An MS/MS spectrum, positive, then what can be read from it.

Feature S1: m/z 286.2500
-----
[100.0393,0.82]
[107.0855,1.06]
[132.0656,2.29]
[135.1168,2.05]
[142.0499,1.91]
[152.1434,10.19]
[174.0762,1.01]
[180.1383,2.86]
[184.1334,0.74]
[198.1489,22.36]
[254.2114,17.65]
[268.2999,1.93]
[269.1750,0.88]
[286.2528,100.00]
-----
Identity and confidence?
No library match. No confident formula. Fragments with one fitting formula: 152.1434 C10H18N+, 135.1168 C10H15+. RT 582 s.

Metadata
Source given for the study: environmental samples
Instrument: Q Exactive
Preparation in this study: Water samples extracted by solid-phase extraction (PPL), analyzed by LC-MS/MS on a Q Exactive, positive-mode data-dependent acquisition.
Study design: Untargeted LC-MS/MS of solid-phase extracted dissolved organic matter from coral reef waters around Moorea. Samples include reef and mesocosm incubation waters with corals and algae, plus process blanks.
This injection: material: reef seawater dissolved organic matter (PPL extract); extract: solid-phase extraction (PPL); setting: coral reef, Moorea
Data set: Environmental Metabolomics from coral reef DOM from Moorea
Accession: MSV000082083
